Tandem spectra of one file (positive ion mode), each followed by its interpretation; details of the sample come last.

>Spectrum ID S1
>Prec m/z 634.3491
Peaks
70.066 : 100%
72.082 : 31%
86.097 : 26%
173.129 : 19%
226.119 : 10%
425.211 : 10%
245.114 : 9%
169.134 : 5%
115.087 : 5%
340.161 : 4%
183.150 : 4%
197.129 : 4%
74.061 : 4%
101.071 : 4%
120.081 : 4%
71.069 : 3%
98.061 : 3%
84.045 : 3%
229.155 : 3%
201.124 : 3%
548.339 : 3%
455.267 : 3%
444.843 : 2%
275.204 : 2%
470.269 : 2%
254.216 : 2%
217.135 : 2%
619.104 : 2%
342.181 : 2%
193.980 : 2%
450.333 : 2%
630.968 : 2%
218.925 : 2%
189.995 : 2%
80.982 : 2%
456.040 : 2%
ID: Fragments with one fitting formula: 173.129 C8H17N2O2+, 169.134 C9H17N2O+, 86.097 C5H12N+. Often a marker: 86.097 (leucine or isoleucine immonium); isomers are possible. No formula scored well. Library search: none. It comes off at 12.6 min.

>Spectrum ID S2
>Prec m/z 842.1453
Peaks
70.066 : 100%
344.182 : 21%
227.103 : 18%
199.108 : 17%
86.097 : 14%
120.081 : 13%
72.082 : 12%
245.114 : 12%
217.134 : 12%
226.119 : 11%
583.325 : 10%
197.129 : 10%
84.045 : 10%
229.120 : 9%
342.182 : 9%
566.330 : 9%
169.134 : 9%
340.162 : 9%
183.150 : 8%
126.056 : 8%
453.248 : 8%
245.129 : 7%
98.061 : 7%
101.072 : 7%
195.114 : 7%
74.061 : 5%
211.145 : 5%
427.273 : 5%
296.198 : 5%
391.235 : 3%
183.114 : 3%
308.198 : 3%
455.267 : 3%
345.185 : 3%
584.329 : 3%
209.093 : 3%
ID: Fragments with one fitting formula: 169.134 C9H17N2O+, 120.081 C8H10N+, 86.097 C5H12N+. No formula scored well. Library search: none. It comes off at 12.6 min.

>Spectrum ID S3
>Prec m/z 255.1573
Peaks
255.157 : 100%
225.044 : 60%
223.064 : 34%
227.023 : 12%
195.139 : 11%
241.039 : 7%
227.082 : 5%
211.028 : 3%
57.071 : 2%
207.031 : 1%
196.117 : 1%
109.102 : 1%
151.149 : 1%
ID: Reads as siloxane background ion. It comes off at 12.8 min.

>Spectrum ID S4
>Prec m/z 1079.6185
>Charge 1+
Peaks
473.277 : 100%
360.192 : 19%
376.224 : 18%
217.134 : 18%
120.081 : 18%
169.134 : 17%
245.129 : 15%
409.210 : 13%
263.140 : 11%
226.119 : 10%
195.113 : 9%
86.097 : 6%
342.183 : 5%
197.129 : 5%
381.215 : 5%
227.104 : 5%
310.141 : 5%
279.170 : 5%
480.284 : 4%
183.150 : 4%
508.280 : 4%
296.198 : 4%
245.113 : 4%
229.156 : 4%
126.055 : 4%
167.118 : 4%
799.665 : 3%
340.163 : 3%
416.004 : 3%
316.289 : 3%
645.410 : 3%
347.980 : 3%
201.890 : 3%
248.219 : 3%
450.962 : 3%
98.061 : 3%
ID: Fragments with one fitting formula: 169.134 C9H17N2O+, 120.081 C8H10N+, 86.097 C5H12N+. Often a marker: 120.081 (phenylalanine immonium); isomers are possible. No formula scored well. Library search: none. It comes off at 12.5 min.

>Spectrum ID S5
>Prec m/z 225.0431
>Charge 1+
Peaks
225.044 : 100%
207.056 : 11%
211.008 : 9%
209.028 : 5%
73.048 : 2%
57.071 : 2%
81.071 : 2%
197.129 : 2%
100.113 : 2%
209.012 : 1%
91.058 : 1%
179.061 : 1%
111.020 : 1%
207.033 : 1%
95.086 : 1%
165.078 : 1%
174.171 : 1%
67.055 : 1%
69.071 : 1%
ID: No formula scored well. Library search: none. It comes off at 12.7 min.

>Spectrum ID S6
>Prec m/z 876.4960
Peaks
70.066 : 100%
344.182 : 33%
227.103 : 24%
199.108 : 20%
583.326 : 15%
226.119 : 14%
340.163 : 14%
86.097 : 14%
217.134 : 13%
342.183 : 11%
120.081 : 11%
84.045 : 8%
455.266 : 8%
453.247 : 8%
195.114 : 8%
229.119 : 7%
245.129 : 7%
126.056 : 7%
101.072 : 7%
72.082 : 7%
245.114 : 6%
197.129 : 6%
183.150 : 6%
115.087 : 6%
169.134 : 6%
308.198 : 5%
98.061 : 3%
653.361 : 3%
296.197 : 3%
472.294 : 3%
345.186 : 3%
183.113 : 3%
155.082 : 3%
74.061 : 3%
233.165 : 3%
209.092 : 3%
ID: Fragments with one fitting formula: 120.081 C8H10N+, 86.097 C5H12N+, 84.045 C4H6NO+. No formula scored well. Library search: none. It comes off at 12.5 min.

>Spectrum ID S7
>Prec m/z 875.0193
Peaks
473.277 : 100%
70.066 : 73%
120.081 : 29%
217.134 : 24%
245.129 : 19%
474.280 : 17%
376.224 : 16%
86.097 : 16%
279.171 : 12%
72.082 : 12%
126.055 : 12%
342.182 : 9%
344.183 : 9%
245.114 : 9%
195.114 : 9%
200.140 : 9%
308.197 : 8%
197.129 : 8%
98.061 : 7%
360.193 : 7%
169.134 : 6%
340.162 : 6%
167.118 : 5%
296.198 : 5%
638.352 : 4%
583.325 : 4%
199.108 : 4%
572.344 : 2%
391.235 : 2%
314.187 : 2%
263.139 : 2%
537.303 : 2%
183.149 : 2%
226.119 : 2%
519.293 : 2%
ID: Fragments with one fitting formula: 126.055 C6H8NO2+, 120.081 C8H10N+, 86.097 C5H12N+. Often a marker: 120.081 (phenylalanine immonium), 86.097 (leucine or isoleucine immonium); isomers are possible. No formula scored well. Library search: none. It comes off at 12.8 min.

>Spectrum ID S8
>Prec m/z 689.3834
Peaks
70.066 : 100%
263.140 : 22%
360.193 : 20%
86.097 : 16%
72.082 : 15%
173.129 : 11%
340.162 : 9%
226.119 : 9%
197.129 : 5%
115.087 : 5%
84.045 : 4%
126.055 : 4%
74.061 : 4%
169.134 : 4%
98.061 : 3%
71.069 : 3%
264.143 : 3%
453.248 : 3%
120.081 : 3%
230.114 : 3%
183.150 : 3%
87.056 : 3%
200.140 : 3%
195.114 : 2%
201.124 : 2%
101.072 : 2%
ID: Best ion formula, uncertain: C41H49N6O4+. It comes off at 12.4 min.

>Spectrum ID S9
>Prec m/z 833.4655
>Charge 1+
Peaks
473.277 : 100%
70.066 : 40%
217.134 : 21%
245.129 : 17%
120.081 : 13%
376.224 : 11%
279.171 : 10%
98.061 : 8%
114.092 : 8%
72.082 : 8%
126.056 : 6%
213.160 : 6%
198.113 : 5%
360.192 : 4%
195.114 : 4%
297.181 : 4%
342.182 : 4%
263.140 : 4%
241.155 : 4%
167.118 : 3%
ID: Fragments with one fitting formula: 120.081 C8H10N+, 114.092 C6H12NO+, 98.061 C5H8NO+. No formula scored well. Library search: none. It comes off at 12.8 min.

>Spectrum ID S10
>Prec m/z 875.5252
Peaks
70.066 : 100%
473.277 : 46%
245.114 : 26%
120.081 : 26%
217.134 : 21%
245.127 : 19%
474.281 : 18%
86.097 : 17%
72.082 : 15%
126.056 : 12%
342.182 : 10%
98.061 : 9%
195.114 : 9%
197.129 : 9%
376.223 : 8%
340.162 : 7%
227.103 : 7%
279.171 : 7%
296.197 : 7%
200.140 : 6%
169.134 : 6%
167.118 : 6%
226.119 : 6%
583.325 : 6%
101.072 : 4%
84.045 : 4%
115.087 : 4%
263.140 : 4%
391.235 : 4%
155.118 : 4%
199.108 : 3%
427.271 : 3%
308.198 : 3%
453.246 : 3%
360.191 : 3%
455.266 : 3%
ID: Fragments with one fitting formula: 126.056 C6H8NO2+, 120.081 C8H10N+, 86.097 C5H12N+. Often a marker: 120.081 (phenylalanine immonium), 86.097 (leucine or isoleucine immonium); isomers are possible. No formula scored well. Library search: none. It comes off at 12.7 min.

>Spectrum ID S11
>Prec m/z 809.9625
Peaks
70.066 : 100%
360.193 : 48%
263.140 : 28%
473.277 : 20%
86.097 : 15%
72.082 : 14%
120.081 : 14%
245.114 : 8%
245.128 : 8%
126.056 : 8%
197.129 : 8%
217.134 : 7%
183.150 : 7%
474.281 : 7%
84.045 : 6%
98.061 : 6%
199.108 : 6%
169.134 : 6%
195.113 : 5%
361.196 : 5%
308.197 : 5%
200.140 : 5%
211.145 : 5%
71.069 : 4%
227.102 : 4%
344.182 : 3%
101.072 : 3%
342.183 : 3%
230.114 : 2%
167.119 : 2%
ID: Fragments with one fitting formula: 126.056 C6H8NO2+, 120.081 C8H10N+, 84.045 C4H6NO+. No formula scored well. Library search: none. It comes off at 12.4 min.

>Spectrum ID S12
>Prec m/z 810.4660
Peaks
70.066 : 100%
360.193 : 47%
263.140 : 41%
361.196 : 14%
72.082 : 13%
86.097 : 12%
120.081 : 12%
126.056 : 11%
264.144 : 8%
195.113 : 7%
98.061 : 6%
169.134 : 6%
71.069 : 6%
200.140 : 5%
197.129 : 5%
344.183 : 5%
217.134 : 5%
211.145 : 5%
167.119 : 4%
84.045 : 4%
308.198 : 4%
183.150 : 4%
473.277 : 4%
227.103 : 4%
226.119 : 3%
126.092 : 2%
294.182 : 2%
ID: Fragments with one fitting formula: 126.056 C6H8NO2+, 120.081 C8H10N+, 86.097 C5H12N+. No formula scored well. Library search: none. It comes off at 12.4 min.

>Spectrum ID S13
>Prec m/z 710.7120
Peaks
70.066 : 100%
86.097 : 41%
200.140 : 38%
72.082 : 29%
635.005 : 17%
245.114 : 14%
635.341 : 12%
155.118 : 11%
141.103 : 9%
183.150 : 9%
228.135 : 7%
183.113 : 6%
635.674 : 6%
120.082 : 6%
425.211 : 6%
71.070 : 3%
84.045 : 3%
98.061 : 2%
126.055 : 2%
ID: Fragments with one fitting formula: 155.118 C8H15N2O+, 141.103 C7H13N2O+, 86.097 C5H12N+. Often a marker: 86.097 (leucine or isoleucine immonium); isomers are possible. No formula scored well. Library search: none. It comes off at 12.4 min.

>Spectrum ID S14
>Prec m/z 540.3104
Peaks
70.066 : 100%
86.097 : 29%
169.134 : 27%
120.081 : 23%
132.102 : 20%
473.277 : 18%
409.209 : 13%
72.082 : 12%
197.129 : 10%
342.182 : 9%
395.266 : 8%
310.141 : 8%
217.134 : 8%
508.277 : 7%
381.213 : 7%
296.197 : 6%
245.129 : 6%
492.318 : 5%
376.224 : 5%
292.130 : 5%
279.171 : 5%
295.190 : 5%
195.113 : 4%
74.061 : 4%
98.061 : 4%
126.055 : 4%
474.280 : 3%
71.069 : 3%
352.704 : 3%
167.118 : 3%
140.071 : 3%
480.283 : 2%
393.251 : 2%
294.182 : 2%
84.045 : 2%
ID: Fragments with one fitting formula: 169.134 C9H17N2O+, 120.081 C8H10N+, 86.097 C5H12N+. Often a marker: 120.081 (phenylalanine immonium), 86.097 (leucine or isoleucine immonium); isomers are possible. No formula scored well. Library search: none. It comes off at 12.8 min.

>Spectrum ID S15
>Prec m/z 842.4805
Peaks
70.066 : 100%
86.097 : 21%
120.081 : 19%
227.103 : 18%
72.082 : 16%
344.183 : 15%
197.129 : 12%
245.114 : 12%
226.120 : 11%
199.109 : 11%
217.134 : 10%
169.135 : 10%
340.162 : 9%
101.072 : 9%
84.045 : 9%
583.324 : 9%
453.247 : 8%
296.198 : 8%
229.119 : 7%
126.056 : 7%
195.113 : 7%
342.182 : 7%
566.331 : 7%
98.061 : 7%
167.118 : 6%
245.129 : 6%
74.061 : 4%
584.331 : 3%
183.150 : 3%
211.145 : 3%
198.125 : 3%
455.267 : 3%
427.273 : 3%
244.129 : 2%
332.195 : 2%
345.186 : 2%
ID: Fragments with one fitting formula: 169.135 C9H17N2O+, 120.081 C8H10N+, 86.097 C5H12N+. Often a marker: 120.081 (phenylalanine immonium), 86.097 (leucine or isoleucine immonium); isomers are possible. No formula scored well. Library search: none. It comes off at 12.6 min.

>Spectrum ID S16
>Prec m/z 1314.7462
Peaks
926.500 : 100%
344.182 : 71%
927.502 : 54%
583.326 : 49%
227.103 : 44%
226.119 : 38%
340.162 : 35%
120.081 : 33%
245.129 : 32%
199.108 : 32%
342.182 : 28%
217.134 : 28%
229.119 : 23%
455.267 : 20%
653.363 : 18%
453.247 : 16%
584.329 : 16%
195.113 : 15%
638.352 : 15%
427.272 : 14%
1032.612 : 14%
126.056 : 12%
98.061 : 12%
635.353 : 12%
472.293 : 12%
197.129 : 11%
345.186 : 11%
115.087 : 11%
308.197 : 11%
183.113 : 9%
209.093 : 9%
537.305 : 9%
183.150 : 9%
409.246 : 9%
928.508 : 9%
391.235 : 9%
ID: Fragments with one fitting formula: 126.056 C6H8NO2+, 120.081 C8H10N+, 98.061 C5H8NO+. Often a marker: 120.081 (phenylalanine immonium); isomers are possible. No formula scored well. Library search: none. It comes off at 12.8 min.

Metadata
Species: Pseudomonas putida
MS platform: Q Exactive
Preparation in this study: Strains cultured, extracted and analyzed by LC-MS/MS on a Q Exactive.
Strain: 16YSM-E48
Data set: Tiny Earth JGI strains Batch 1
